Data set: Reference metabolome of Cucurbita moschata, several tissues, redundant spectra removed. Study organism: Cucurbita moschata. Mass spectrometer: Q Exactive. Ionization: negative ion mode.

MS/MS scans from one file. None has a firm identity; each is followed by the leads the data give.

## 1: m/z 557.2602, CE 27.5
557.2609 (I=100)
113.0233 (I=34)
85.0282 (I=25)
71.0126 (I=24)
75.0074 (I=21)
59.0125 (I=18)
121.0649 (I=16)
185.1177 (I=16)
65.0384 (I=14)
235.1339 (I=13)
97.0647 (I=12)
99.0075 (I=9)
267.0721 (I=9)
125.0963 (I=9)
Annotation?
C27H41O12-; most likely C27H42O12 as [M-H]-. No structure assigned.

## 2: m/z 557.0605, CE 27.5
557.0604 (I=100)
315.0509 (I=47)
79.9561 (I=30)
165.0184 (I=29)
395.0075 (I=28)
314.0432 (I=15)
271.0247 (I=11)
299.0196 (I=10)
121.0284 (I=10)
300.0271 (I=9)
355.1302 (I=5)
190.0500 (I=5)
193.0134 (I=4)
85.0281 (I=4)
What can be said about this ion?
C22H21O15S-; most likely C22H22O15S as [M-H]-. No structure assigned.

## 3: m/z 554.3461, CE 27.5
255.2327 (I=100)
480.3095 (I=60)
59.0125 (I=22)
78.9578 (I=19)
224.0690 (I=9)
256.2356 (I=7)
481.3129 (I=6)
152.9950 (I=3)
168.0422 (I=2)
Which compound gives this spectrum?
Likely the lipid LPC 16:0 (C24H50NO7P, [M+CH3COO]-).
Fragment ions: 480.3095 C23H47NO7P- loss of C3H6O2; 255.2327 C16H31O2-; 224.0690 C7H15NO5P-

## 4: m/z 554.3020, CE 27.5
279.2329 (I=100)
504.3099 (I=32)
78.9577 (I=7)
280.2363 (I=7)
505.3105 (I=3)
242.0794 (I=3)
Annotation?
Likely the lipid LPC 18:2 (C26H50NO7P, [M+Cl]-).
Fragment ions: 279.2329 C18H31O2-

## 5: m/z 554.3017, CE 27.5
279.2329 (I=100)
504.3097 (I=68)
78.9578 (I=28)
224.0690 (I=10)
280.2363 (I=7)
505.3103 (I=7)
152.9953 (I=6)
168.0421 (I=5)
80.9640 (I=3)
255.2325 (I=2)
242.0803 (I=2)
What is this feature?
Likely the lipid LPC 18:2 (C26H50NO7P, [M+Cl]-).
Fragment ions: 279.2329 C18H31O2-; 224.0690 C7H15NO5P-; 152.9953 C3H6O5P-

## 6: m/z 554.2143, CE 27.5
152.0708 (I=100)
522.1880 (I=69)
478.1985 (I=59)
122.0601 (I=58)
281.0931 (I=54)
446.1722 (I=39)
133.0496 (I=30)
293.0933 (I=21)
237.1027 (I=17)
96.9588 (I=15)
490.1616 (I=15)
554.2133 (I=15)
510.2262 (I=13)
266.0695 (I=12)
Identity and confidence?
C28H32N3O9-; most likely C28H33N3O9 as [M-H]-. No structure assigned.
Fragment ions: 554.2133 C28H32N3O9- precursor; 522.1880 C27H28N3O8- loss of CH4O; 510.2262 C27H32N3O7- loss of CO2; 478.1985 C26H28N3O6- loss of C2H4O3; 446.1722 C25H24N3O5-; 293.0933 C17H13N2O3-; 281.0931 C16H13N2O3-; 266.0695 C15H10N2O3-•

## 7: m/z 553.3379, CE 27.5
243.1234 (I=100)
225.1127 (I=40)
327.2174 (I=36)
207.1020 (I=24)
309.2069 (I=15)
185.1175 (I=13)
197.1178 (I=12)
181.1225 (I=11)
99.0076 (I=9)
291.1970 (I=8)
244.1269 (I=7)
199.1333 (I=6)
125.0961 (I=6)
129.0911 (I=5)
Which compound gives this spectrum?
Composition C30H49O9-; not identified further.

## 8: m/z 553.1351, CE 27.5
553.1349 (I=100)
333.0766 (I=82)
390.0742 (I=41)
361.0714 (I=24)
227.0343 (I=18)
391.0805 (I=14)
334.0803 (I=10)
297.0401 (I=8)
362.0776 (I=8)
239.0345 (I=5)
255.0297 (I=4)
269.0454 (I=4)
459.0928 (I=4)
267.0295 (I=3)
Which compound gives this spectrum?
C28H25O12-; most likely C28H26O12 as [M-H]-. No structure assigned.
